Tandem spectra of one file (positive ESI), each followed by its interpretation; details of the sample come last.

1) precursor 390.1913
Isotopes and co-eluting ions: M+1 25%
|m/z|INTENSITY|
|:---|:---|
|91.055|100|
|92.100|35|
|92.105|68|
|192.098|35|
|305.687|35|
Tentative composition C21H28NO6+. Much of the strong signal is not assigned to this ion. tR 31 s. Collision energy 30.

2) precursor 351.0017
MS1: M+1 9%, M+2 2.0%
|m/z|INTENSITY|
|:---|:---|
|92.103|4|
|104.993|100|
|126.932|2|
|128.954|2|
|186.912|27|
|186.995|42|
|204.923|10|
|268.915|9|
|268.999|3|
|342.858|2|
Likely salt cluster ion: C8H12O8Na5+. (p = 0.97). tR 32 s. Collision energy 30.

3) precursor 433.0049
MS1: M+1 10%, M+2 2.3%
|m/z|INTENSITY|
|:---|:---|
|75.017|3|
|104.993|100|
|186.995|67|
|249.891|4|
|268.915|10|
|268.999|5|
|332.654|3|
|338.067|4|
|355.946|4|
Likely salt cluster ion: C10H15O10Na6+. (p = 0.87). tR 34 s. Collision energy 30.

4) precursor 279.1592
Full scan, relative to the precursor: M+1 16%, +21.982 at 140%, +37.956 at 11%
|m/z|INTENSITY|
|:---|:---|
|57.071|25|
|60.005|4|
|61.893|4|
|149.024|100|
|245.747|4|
Tentatively Diisobutyl phthalate, CC(C)COC(=O)c1ccccc1C(=O)OCC(C)C or a related isomer (C16H22O4, [M+H]+). Likely class: Benzene and substituted derivatives. (p = 0.52). tR 32 s. Collision energy 30.
Assigned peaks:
- 149.024 C8H5O3+
- 57.071 C4H9+
Structure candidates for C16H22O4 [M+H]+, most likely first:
- Dibutyl phthalate, CCCCOC(=O)c1ccccc1C(=O)OCCCC 30%
- Diisobutyl phthalate, CC(C)COC(=O)c1ccccc1C(=O)OCC(C)C 17%
- MEHP, CCCCC(CC)COC(=O)c1ccccc1C(=O)O 6%
- Octyl hydrogen phthalate, CCCCCCCCOC(=O)c1ccccc1C(=O)O 3%
- none of these 44%

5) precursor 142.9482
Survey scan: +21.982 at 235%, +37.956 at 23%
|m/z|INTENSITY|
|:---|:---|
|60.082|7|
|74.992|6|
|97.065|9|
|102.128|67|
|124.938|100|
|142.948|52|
Precursor loses H2O to 124.938. Formula: undetermined. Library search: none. tR 31 s. Collision energy 30.

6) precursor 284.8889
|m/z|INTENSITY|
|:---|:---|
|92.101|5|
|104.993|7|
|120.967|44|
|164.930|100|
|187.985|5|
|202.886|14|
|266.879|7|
Likely inorganic or metal-containing ion. (p = 0.80) The spectrum may be mixed. tR 32 s. Collision energy 30.

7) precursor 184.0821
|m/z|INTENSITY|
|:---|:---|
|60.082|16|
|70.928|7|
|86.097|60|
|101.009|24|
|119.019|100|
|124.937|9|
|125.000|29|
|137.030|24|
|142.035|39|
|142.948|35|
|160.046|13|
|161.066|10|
Precursor loses C3H6 to 142.035. Formula: undetermined. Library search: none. The spectrum may be mixed. tR 33 s. Collision energy 30.

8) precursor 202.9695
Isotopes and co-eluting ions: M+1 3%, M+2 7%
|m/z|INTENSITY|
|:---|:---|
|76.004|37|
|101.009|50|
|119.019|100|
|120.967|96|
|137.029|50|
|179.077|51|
Likely inorganic or metal-containing ion. A better scan would help confirm this. (p = 0.78). tR 33 s. Collision energy 30.

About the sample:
Source: Homo sapiens
MS platform: Thermo Q Exactive Orbitrap
Strain: A375
Method: positive ion mode, C18 reversed phase
Extract: methanol
Material: melanoma cells
Run details: chromatography: Reversed phase; Phenomenex Kinetex C18 (30 x 2.1mm,1.7 um)
Study: Ranolazine induced metabolic rewiring improves melanoma responses to targeted therapy and immunotherapy - lipidomics
